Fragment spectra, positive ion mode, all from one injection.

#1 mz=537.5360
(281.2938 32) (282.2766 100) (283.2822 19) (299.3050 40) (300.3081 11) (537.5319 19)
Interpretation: Tentatively N-[2-(hexadecanoylamino)ethyl]hexadecanamide, CCCCCCCCCCCCCCCC(=O)NCCNC(=O)CCCCCCCCCCCCCCC or a related isomer (C34H68N2O2, [M+H]+). Class: Fatty Acyls. This scan alone may not settle the call. It comes off at 7.5 min.
Possible structures for C34H68N2O2 [M+H]+ (probability): N-[2-(hexadecanoylamino)ethyl]hexadecanamide, CCCCCCCCCCCCCCCC(=O)NCCNC(=O)CCCCCCCCCCCCCCC: 0.63; none of these: 0.37
Fragment ions: 281.2938 C18H37N2+; 282.2766 C18H36NO+; 299.3050 C18H39N2O+; 537.5319 precursor

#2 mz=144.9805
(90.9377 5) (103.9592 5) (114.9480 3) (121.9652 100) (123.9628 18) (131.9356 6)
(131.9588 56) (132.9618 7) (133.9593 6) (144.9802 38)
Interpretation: Likely inorganic or metal-containing ion. It comes off at 9.8 min.

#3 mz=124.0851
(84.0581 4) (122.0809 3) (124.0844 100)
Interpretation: Best ion formula, uncertain: C4H11N3Na+. This scan alone may not settle the call. It comes off at 8.2 min.

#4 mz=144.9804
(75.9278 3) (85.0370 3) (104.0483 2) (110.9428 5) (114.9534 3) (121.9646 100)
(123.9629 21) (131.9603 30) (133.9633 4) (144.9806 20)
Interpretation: Likely inorganic or metal-containing ion. It comes off at 9.8 min.

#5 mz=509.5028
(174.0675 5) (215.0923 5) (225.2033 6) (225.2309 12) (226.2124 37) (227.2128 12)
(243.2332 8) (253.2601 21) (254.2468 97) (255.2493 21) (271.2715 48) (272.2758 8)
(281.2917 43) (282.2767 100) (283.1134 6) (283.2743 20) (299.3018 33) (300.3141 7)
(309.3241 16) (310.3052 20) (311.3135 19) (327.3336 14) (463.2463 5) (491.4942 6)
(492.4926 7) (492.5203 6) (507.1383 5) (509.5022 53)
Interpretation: Likely N-[2-(tetradecanoylamino)ethyl]hexadecanamide, CCCCCCCCCCCCCCCC(=O)NCCNC(=O)CCCCCCCCCCCCC or a close isomer (C32H64N2O2, [M+H]+). It comes off at 9.3 min.
Possible structures for C32H64N2O2 [M+H]+ (probability): N-[2-(tetradecanoylamino)ethyl]hexadecanamide, CCCCCCCCCCCCCCCC(=O)NCCNC(=O)CCCCCCCCCCCCC: 0.73; none of these: 0.27
Fragment ions: 225.2309 C14H29N2+; 254.2468 C16H32NO+; 271.2715 C16H35N2O+; 282.2767 C18H36NO+; 283.2743 C17H35N2O+; 309.3241 C20H41N2+; 327.3336 C20H43N2O+; 491.4942 C32H63N2O+ (H2O lost); 509.5022 precursor

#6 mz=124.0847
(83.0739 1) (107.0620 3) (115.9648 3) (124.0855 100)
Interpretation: Best ion formula, uncertain: C4H11N3Na+. This scan alone may not settle the call. It comes off at 8.2 min.

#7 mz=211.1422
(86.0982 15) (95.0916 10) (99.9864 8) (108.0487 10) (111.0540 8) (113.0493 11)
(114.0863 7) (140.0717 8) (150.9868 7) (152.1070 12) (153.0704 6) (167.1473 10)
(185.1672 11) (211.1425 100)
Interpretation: Composition C11H19N2O2+; not identified further. This scan alone may not settle the call. It comes off at 5.5 min.

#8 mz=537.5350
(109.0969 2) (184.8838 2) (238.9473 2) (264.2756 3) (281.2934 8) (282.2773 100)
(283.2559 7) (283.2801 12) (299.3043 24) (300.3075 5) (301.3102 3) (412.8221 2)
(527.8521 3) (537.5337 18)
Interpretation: Tentatively N-[2-(hexadecanoylamino)ethyl]hexadecanamide, CCCCCCCCCCCCCCCC(=O)NCCNC(=O)CCCCCCCCCCCCCCC or a related isomer (C34H68N2O2, [M+H]+). This scan alone may not settle the call. It comes off at 7.4 min.
Possible structures for C34H68N2O2 [M+H]+ (probability): N-[2-(hexadecanoylamino)ethyl]hexadecanamide, CCCCCCCCCCCCCCCC(=O)NCCNC(=O)CCCCCCCCCCCCCCC: 0.63; none of these: 0.37
Fragment ions: 281.2934 C18H37N2+; 282.2773 C18H36NO+; 299.3043 C18H39N2O+; 537.5337 precursor

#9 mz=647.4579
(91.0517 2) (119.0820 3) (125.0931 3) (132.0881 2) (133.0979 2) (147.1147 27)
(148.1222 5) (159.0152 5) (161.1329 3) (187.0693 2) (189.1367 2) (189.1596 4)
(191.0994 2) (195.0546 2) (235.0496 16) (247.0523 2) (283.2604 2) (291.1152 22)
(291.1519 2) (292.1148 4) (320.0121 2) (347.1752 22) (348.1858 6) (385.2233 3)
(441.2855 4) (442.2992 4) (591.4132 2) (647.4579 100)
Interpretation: Composition C42H64O3P+; not identified further. Class: Benzene and substituted derivatives. It comes off at 9.4 min.
Fragment ions: 161.1329 C12H17+; 235.0496 C12H12O3P+; 347.1752 C20H28O3P+; 647.4579 precursor

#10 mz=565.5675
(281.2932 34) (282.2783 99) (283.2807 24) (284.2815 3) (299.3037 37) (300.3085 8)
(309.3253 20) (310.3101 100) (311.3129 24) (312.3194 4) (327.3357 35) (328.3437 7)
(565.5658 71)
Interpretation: Likely N-[2-(hexadecanoylamino)ethyl]octadecanamide, CCCCCCCCCCCCCCCCCC(=O)NCCNC(=O)CCCCCCCCCCCCCCC or a close isomer (C36H72N2O2, [M+H]+). Class: Fatty Acyls. It comes off at 9.6 min.
Possible structures for C36H72N2O2 [M+H]+ (probability): N-[2-(hexadecanoylamino)ethyl]octadecanamide, CCCCCCCCCCCCCCCCCC(=O)NCCNC(=O)CCCCCCCCCCCCCCC: 0.73; none of these: 0.27
Fragment ions: 281.2932 C18H37N2+; 282.2783 C18H36NO+; 299.3037 C18H39N2O+; 309.3253 C20H41N2+; 310.3101 C20H40NO+; 327.3357 C20H43N2O+; 565.5658 precursor

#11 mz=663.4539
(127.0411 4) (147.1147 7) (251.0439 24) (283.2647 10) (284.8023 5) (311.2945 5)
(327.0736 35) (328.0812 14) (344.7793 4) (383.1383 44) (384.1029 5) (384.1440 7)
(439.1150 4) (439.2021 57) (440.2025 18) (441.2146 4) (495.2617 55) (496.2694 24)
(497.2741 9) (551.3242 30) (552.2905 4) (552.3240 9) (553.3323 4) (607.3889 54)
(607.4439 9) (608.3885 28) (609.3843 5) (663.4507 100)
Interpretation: Likely Tris(2,4-di-tert-butylphenyl)phosphate, CC(C)(C)c1ccc(OP(=O)(Oc2ccc(C(C)(C)C)cc2C(C)(C)C)Oc2ccc(C(C)(C)C)cc2C(C)(C)C)c(C(C)(C)C)c1 (C42H63O4P, [M+H]+). It comes off at 8.7 min.
Possible structures for C42H63O4P [M+H]+ (probability): Tris(2,4-di-tert-butylphenyl)phosphate, CC(C)(C)c1ccc(OP(=O)(Oc2ccc(C(C)(C)C)cc2C(C)(C)C)Oc2ccc(C(C)(C)C)cc2C(C)(C)C)c(C(C)(C)C)c1: 0.79; none of these: 0.21
Fragment ions: 383.1383 C22H24O4P+; 439.2021 C26H32O4P+; 441.2146 C26H34O4P+; 495.2617 C30H40O4P+; 496.2694 C30H41O4P+•; 551.3242 C34H48O4P+; 607.3889 C38H56O4P+ (C4H8 lost); 663.4507 precursor

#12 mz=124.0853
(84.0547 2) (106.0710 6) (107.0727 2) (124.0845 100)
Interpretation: Best ion formula, uncertain: C4H11N3Na+. This scan alone may not settle the call. It comes off at 8.1 min.

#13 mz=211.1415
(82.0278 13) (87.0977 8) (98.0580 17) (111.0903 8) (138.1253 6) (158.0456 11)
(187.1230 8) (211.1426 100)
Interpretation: Best ion formula, uncertain: C9H20N2NaO2+. It comes off at 5.8 min.
Fragment ions: 82.0278 C4H4NO+; 98.0580 C3H9NNaO+; 111.0903 C6H11N2+; 138.1253 C7H17NNa+ (C2H3NO2 lost); 211.1426 precursor

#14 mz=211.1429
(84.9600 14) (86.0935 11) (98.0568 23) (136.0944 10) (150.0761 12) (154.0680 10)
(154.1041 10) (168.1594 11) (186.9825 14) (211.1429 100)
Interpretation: Best ion formula, uncertain: C11H19N2O2+. This scan alone may not settle the call. It comes off at 5.4 min.

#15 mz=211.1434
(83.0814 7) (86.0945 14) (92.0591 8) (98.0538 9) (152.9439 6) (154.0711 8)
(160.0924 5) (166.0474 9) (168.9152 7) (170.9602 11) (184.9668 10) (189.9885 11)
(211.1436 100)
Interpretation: Composition C11H19N2O2+; not identified further. This scan alone may not settle the call. It comes off at 5.6 min.

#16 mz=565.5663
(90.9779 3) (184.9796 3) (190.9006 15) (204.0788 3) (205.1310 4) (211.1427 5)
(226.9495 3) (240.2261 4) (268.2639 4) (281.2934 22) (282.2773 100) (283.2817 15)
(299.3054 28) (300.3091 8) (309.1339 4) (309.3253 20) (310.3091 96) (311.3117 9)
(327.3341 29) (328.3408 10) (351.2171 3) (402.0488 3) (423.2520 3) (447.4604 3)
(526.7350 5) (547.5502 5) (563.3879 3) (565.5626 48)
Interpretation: Likely N-[2-(hexadecanoylamino)ethyl]octadecanamide, CCCCCCCCCCCCCCCCCC(=O)NCCNC(=O)CCCCCCCCCCCCCCC or a close isomer (C36H72N2O2, [M+H]+). It comes off at 9.5 min.
Possible structures for C36H72N2O2 [M+H]+ (probability): N-[2-(hexadecanoylamino)ethyl]octadecanamide, CCCCCCCCCCCCCCCCCC(=O)NCCNC(=O)CCCCCCCCCCCCCCC: 0.71; none of these: 0.29
Fragment ions: 281.2934 C18H37N2+; 282.2773 C18H36NO+; 299.3054 C18H39N2O+; 309.3253 C20H41N2+; 310.3091 C20H40NO+; 327.3341 C20H43N2O+; 547.5502 C36H71N2O+ (H2O lost); 565.5626 precursor

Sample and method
Study organism: Homo sapiens
Mass spectrometer: maXis
Strain: Bifidobacterium breve JCP7499
Medium: brain heart infusion broth
Setting: anaerobic
Extract: SPE, 100% methanol elution
Method: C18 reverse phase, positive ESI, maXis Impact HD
Material: culture supernatant
Project: HMP cultures full set
Tags: bacteria, cultures, gut
